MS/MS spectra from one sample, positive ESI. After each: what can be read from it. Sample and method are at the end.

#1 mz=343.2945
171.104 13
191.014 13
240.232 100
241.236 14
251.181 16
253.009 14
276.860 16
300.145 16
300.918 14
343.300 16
Best ion formula, uncertain: C19H39N2O3+. Much of the strong signal is not assigned to this ion. It comes off at 4.7 min.

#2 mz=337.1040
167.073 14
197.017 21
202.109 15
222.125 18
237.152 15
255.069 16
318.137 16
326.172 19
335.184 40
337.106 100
The ion is C18H18NaO5+. This ion alone may not settle the call. Much of the strong signal is not assigned to this ion. It comes off at 3.9 min.

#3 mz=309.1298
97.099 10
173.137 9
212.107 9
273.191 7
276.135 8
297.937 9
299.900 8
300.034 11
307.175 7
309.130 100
Best ion formula, uncertain: C14H22NaO6+. This ion alone may not settle the call. It comes off at 5.1 min.

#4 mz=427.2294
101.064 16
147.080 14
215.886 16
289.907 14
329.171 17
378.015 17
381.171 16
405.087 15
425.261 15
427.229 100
The ion is C20H36NaO8+. This ion alone may not settle the call. Much of the strong signal is not assigned to this ion. It comes off at 4.1 min.

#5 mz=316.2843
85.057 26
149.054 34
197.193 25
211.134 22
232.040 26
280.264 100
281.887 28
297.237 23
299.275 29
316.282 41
Best ion formula, uncertain: C18H38NO3+. Much of the strong signal is not assigned to this ion. It comes off at 4.8 min.

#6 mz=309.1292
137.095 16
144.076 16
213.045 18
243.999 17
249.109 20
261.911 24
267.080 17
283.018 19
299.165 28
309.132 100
Precursor loses C3H6 to 267.080, C2H4O2 to 249.109. It comes off at 3.8 min.

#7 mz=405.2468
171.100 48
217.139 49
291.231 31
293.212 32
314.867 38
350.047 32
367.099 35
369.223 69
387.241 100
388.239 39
The ion is C20H37O8+. A better scan would help confirm this. Much of the strong signal is not assigned to this ion. It comes off at 4.2 min.

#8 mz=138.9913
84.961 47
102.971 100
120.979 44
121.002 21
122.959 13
Probably not a sample metabolite as such: calcium adduct ion, CaCH7O5+. Confidence 0.79. It comes off at 4.1 min.

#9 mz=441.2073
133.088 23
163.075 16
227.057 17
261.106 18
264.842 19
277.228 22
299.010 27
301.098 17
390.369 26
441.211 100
The ion is C20H34NaO9+. This ion alone may not settle the call. Much of the strong signal is not assigned to this ion. It comes off at 4.1 min.

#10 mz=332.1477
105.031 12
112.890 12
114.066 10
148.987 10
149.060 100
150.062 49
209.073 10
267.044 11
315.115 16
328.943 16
Best ion formula, uncertain: C18H22NO5+. A better scan would help confirm this. Much of the strong signal is not assigned to this ion. It comes off at 5.4 min.

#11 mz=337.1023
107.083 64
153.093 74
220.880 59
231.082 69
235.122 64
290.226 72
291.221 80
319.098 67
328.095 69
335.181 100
Best ion formula, uncertain: C18H18NaO5+. This ion alone may not settle the call. It comes off at 4.5 min.

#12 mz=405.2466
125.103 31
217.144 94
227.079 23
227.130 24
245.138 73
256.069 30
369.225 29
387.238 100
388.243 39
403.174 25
The ion is C20H37O8+. A better scan would help confirm this. It comes off at 4.1 min.

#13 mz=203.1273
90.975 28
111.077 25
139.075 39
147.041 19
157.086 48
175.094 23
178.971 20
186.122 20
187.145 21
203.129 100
The ion is C10H19O4+. It comes off at 3.9 min.

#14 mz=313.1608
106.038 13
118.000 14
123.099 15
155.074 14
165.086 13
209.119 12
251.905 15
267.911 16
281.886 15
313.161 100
Best ion formula, uncertain: C14H26NaO6+. This ion alone may not settle the call. Much of the strong signal is not assigned to this ion. It comes off at 3.9 min.

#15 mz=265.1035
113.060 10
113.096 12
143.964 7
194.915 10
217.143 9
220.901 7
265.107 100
Best ion formula, uncertain: C12H18NaO5+. This ion alone may not settle the call. It comes off at 4.6 min.

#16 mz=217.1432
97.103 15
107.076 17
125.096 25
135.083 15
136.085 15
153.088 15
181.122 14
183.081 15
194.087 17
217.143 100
C11H21O4+; most likely C11H20O4 as [M+H]+. No structure assigned. It comes off at 4.3 min.

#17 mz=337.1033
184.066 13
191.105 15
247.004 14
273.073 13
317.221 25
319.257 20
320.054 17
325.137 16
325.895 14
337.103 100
The ion is C18H18NaO5+. This ion alone may not settle the call. Much of the strong signal is not assigned to this ion. It comes off at 3.8 min.

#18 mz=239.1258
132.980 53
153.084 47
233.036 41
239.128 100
Best ion formula, uncertain: C11H20NaO4+. This ion alone may not settle the call. It comes off at 4.4 min.

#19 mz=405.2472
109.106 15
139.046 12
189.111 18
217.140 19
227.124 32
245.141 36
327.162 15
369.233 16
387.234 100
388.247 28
The ion is C20H37O8+. A better scan would help confirm this. It comes off at 4.2 min.

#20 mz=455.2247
239.125 100 C11H20NaO4+
240.127 15
455.225 55 precursor
Best ion formula, uncertain: C21H36NaO9+. It comes off at 4.3 min.

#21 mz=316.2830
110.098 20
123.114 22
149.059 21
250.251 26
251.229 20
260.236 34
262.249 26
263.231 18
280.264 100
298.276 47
Best ion formula, uncertain: C18H38NO3+. It comes off at 4.8 min.

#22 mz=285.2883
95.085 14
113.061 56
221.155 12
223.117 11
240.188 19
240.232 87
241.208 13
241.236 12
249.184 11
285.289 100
Best ion formula, uncertain: C17H37N2O+. A better scan would help confirm this. It comes off at 4.7 min.

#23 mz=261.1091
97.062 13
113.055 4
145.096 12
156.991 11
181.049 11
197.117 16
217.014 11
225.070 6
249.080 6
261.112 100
Best ion formula, uncertain: C13H18NaO4+. This ion alone may not settle the call. It comes off at 4.0 min.

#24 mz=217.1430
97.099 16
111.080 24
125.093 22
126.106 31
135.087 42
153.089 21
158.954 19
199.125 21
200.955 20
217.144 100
The ion is C11H21O4+. A better scan would help confirm this. It comes off at 4.3 min.

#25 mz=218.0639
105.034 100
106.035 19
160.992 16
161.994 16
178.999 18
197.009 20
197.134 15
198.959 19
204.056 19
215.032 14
Formula candidates: C12H12NOS+ (score 0.13, explains 28%). It comes off at 5.4 min.

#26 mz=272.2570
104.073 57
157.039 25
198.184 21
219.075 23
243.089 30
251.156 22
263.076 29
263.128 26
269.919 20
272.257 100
Best ion formula, uncertain: C16H34NO2+. A better scan would help confirm this. Much of the strong signal is not assigned to this ion. It comes off at 4.8 min.

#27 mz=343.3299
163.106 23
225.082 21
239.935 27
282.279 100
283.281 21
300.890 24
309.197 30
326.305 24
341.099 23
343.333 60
Precursor loses NH3 to 326.305. Formula candidates: C20H43N2O2+ (score 0.13, explains 20%). It comes off at 5.7 min.

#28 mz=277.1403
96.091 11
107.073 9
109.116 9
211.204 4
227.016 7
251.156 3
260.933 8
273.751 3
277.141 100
The ion is C14H22NaO4+. This ion alone may not settle the call. It comes off at 4.9 min.

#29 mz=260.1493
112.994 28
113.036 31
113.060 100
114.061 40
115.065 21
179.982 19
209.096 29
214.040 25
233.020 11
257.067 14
Best ion formula, uncertain: C12H22NO5+. Much of the strong signal is not assigned to this ion. It comes off at 4.5 min.

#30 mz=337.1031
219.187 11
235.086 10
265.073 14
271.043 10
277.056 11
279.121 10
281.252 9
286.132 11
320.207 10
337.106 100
Best ion formula, uncertain: C18H18NaO5+. This ion alone may not settle the call. It comes off at 3.9 min.

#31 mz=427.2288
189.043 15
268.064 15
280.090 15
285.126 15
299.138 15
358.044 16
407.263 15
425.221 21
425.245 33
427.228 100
Best ion formula, uncertain: C21H34F2NaO5+. This ion alone may not settle the call. It comes off at 4.2 min.

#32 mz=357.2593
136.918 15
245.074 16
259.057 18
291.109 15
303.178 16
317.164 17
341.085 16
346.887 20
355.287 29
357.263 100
Best ion formula, uncertain: C20H37O5+. A better scan would help confirm this. Much of the strong signal is not assigned to this ion. It comes off at 5.7 min.

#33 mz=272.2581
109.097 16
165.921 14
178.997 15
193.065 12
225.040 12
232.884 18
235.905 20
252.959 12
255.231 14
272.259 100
Best ion formula, uncertain: C16H34NO2+. It comes off at 4.8 min.

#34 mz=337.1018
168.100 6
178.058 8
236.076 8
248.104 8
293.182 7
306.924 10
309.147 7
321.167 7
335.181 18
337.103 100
Best ion formula, uncertain: C18H18NaO5+. This ion alone may not settle the call. It comes off at 3.8 min.

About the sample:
Source: Homo sapiens
Acquired on: maXis
Study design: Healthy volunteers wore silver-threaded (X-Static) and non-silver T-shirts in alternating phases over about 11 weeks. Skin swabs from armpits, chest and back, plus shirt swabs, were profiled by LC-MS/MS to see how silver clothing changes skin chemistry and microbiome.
Run details: time: Week 6; material: skin swab, lower back; clinical group: healthy; method: reverse phase C18, positive ESI, Maxis Impact II
Project: Lululemon clothes study
